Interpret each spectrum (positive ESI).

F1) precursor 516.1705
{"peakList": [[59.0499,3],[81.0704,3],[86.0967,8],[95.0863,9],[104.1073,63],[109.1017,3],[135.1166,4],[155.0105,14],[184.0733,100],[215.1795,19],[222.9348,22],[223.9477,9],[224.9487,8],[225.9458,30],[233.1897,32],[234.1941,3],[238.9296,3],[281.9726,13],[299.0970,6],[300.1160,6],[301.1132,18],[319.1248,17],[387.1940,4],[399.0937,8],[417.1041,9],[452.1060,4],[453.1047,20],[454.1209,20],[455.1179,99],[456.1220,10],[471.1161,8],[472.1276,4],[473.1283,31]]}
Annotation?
Small ions: 104.1073 C5H14NO+, 95.0863 C7H11+, 86.0967 C5H12N+. Often a marker: 104.1073 (choline); isomers are possible. No confident formula. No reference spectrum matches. Retention time: 933 s.

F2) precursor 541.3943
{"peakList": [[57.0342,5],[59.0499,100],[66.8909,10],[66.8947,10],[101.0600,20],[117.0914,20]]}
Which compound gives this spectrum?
Tentatively PPG (9), CC(O)COC(C)COC(C)COC(C)COC(C)COC(C)COC(C)COC(C)COC(C)CO (C27H56O10, [M+H]+). Class: Organooxygen compounds. (p = 0.70). Retention time: 929 s.
Candidates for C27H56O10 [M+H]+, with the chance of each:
PPG (9), CC(O)COC(C)COC(C)COC(C)COC(C)COC(C)COC(C)COC(C)COC(C)CO 0.70
not listed 0.30
Peak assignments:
57.0342 = C3H5O+
59.0499 = C3H7O+
101.0600 = C5H9O2+
117.0914 = C6H13O2+

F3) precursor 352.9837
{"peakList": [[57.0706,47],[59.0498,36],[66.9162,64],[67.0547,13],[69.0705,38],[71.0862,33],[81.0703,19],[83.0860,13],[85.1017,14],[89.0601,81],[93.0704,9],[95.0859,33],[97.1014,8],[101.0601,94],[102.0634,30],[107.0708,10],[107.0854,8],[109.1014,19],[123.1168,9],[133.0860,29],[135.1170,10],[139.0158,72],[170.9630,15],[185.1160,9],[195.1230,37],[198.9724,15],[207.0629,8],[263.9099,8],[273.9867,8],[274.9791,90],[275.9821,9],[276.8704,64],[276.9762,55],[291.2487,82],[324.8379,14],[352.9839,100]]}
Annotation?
Small ions: 135.1170 C10H15+, 133.0860 C6H13O3+, 123.1168 C9H15+, 109.1014 C8H13+, 107.0854 C8H11+, 107.0708 C4H11O3+, 101.0601 C5H9O2+, 97.1014 C7H13+, 95.0859 C7H11+, 93.0704 C7H9+, 89.0601 C4H9O2+, 85.1017 C6H13+, 83.0860 C6H11+, 81.0703 C6H9+, 71.0862 C5H11+, 69.0705 C5H9+, 67.0547 C5H7+, 59.0498 C3H7O+, 57.0706 C4H9+. Often a marker: 133.0860 (polyethylene glycol unit), 89.0601 (polyethylene glycol unit); isomers are possible. No confident formula. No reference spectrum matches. Retention time: 925 s.

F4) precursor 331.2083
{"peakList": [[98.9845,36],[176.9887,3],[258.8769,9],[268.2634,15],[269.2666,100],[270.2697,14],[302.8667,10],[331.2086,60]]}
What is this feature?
Ion formula probably C15H32NaO6+. Another ion of the same compound would help confirm this. Some main peaks are unassigned, so the spectrum may be mixed. Retention time: 927 s.

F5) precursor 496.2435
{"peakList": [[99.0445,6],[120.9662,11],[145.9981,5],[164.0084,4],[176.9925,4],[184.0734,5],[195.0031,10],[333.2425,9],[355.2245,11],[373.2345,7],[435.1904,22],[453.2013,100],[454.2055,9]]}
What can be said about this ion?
Ion C23H40NNaO7P+, likely [M+Na]+ of C23H40NO7P; structure open. Class: Glycerophospholipids. (p = 0.98). Retention time: 934 s.
Peak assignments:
99.0445 = C5H7O2+
145.9981 = C2H6NNaO3P+
195.0031 = C3H9NaO6P+
333.2425 = C21H33O3+
355.2245 = C21H32NaO3+
435.1904 = C21H33NaO6P+
453.2013 = C21H35NaO7P+

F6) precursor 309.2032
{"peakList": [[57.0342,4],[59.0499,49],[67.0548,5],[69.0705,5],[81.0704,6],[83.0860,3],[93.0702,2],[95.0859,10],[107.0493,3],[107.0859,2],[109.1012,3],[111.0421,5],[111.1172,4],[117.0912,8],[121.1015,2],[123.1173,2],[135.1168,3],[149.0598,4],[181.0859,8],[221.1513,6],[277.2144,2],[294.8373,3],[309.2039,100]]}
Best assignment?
Ion C16H30NaO4+, likely [M+Na]+ of C16H30O4; structure open. (p = 0.81). Retention time: 933 s.
Candidates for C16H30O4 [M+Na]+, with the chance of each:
3-butanoyloxydodecanoic acid, CCCCCCCCCC(CC(=O)O)OC(=O)CCC 0.15
CCCCCCCCCCC(OC(=O)CCC)C(=O)O (in silico) 0.03
not listed 0.82
Peak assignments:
57.0342 = C3H5O+
59.0499 = C3H7O+
67.0548 = C5H7+
69.0705 = C5H9+
81.0704 = C6H9+
83.0860 = C6H11+
95.0859 = C7H11+
107.0493 = C7H7O+
107.0859 = C8H11+
109.1012 = C8H13+
111.0421 = C4H8NaO2+
111.1172 = C8H15+
117.0912 = C6H13O2+
121.1015 = C9H13+
135.1168 = C10H15+
221.1513 = C12H22NaO2+
309.2039 = precursor

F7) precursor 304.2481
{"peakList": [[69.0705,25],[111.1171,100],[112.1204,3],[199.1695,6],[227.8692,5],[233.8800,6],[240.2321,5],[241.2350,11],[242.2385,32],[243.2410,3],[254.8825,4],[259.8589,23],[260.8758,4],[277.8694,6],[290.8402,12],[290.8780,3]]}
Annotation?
Tentatively 2,2,4-Trimethyl-1,3-pentadienol diisobutyrate, CC(C)C(=O)OCC(C)(C)C(OC(=O)C(C)C)C(C)C (C16H30O4, [M+NH4]+). (p = 0.69). Retention time: 934 s.
Candidates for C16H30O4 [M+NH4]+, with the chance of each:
2,2,4-Trimethyl-1,3-pentadienol diisobutyrate, CC(C)C(=O)OCC(C)(C)C(OC(=O)C(C)C)C(C)C 0.69
(3-butanoyloxy-2,2,4-trimethylpentyl) butanoate, CCCC(=O)OCC(C)(C)C(OC(=O)CCC)C(C)C 0.05
not listed 0.26
Peak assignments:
69.0705 = C5H9+
111.1171 = C8H15+
199.1695 = C12H23O2+
240.2321 = C15H30NO+

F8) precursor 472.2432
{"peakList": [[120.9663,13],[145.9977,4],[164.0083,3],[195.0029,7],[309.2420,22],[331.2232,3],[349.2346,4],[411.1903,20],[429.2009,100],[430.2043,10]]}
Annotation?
Tentatively the lipid LPE 16:2 (C21H40NO7P, [M+Na]+). (p = 0.58). Retention time: 927 s.
Peak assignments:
195.0029 = C3H9NaO6P+
349.2346 = C19H34NaO4+
429.2009 = C19H35NaO7P+

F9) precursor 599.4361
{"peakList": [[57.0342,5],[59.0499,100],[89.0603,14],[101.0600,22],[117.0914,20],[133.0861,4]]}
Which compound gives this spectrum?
Tentatively CC(O)COC(C)COC(C)COC(C)COC(C)COCC(C)OCC(C)OCC(C)OCC(C)OCC(C)O or a related isomer (C30H62O11, [M+H]+). Class: Organooxygen compounds. (p = 0.52). Retention time: 925 s.
Candidates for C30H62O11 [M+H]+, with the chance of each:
PPG (10), CC(O)COC(C)COC(C)COC(C)COC(C)COC(C)COC(C)COC(C)COC(C)COC(C)CO 0.30
CC(O)COC(C)COC(C)COC(C)COC(C)COCC(C)OCC(C)OCC(C)OCC(C)OCC(C)O 0.13
not listed 0.57
Peak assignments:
57.0342 = C3H5O+
59.0499 = C3H7O+
89.0603 = C4H9O2+
101.0600 = C5H9O2+
117.0914 = C6H13O2+

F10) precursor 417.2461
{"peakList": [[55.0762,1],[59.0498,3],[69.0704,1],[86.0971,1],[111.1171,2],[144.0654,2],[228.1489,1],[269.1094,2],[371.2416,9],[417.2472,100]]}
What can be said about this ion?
Precursor loses CH2O2 to 371.2416. Small ions: 144.0654 C6H10NO3+, 111.1171 C8H15+, 86.0971 C5H12N+, 69.0704 C5H9+, 59.0498 C3H7O+. No confident formula. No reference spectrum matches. Retention time: 929 s.

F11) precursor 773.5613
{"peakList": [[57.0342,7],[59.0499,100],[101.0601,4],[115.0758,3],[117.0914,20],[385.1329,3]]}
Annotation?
[M+H]+ of C39H80O14, probably CC(O)COC(C)COC(C)COC(C)COC(C)COC(C)COC(C)COC(C)COC(C)COC(C)COC(C)COC(C)COC(C)CO. Class: Organooxygen compounds. (p = 0.77). Retention time: 932 s.
Candidates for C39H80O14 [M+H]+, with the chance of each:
CC(O)COC(C)COC(C)COC(C)COC(C)COC(C)COC(C)COC(C)COC(C)COC(C)COC(C)COC(C)COC(C)CO 0.77
not listed 0.23
Peak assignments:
57.0342 = C3H5O+
59.0499 = C3H7O+
101.0601 = C5H9O2+
117.0914 = C6H13O2+

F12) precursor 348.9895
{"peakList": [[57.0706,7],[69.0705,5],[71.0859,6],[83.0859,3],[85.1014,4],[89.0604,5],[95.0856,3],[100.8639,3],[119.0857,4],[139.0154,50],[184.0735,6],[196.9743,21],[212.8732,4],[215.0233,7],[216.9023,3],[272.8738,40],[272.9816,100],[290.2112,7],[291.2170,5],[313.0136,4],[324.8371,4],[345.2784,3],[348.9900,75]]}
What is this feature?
The ion is C9H18Cl3NaO4P+. Retention time: 924 s.

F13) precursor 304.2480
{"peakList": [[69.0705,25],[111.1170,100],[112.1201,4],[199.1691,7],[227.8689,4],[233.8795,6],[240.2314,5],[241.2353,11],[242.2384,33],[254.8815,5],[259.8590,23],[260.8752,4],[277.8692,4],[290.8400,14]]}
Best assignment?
Tentatively 2,2,4-Trimethyl-1,3-pentadienol diisobutyrate, CC(C)C(=O)OCC(C)(C)C(OC(=O)C(C)C)C(C)C (C16H30O4, [M+NH4]+). (p = 0.69). Retention time: 924 s.
Candidates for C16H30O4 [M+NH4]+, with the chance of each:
2,2,4-Trimethyl-1,3-pentadienol diisobutyrate, CC(C)C(=O)OCC(C)(C)C(OC(=O)C(C)C)C(C)C 0.69
(3-butanoyloxy-2,2,4-trimethylpentyl) butanoate, CCCC(=O)OCC(C)(C)C(OC(=O)CCC)C(C)C 0.05
not listed 0.26
Peak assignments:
69.0705 = C5H9+
111.1170 = C8H15+
199.1691 = C12H23O2+

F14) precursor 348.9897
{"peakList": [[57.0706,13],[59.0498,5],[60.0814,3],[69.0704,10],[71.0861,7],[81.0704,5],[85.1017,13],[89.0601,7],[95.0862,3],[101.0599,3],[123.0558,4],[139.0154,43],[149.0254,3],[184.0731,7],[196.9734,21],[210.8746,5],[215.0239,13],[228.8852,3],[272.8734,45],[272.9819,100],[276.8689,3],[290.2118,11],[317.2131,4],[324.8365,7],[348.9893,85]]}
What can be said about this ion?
Likely Tris(1-chloro-2-propyl)phosphate, CC(CCl)OP(=O)(OC(C)CCl)OC(C)CCl or a close isomer (C9H18Cl3O4P, [M+Na]+). Class: Organic phosphoric acids and derivatives. (p = 0.80). Retention time: 930 s.
Candidates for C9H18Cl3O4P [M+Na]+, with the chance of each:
Tris(1-chloro-2-propyl)phosphate, CC(CCl)OP(=O)(OC(C)CCl)OC(C)CCl 0.47
Tris(3-chloropropyl) phosphate, O=P(OCCCCl)(OCCCCl)OCCCCl 0.09
Tris(2-chloropropyl) phosphate, CC(Cl)COP(=O)(OCC(C)Cl)OCC(C)Cl 0.06
bis(1-chloropropan-2-yl) 2-chloropropyl phosphate, CC(Cl)COP(=O)(OC(C)CCl)OC(C)CCl 0.05
not listed 0.33
Peak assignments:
57.0706 = C4H9+
59.0498 = C3H7O+
69.0704 = C5H9+
71.0861 = C5H11+
81.0704 = C6H9+
85.1017 = C6H13+
272.9819 = C6H13Cl2NaO4P+
348.9893 = precursor

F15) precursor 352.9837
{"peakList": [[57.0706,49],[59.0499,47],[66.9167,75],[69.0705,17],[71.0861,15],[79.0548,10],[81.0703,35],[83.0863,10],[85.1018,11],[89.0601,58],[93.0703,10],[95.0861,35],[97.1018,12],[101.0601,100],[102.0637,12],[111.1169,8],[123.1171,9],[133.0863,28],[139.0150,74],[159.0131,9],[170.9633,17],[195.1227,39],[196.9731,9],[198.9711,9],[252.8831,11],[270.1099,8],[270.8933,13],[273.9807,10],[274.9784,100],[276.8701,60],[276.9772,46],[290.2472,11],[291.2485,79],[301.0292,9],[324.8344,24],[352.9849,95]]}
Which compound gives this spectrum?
Small ions: 133.0863 C6H13O3+, 123.1171 C9H15+, 111.1169 C8H15+, 101.0601 C5H9O2+, 97.1018 C7H13+, 95.0861 C7H11+, 93.0703 C7H9+, 89.0601 C4H9O2+, 85.1018 C6H13+, 83.0863 C6H11+, 81.0703 C6H9+, 79.0548 C6H7+, 71.0861 C5H11+, 69.0705 C5H9+. Often a marker: 133.0863 (polyethylene glycol unit), 89.0601 (polyethylene glycol unit); isomers are possible. No confident formula. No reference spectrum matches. Retention time: 931 s.

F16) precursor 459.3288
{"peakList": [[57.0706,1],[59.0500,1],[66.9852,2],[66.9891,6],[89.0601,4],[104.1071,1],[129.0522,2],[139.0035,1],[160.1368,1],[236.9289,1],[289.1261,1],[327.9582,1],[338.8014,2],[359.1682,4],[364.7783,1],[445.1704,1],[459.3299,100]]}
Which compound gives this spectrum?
Ion formula probably C23H48NaO7+. A better scan would help confirm this. Retention time: 929 s.

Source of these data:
Sample origin: Bathymodiolus childressi
MS platform: Q Exactive
Preparation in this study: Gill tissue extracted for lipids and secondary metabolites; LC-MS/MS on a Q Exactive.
Material: gill tissue
Title: Bathymodiolus comp
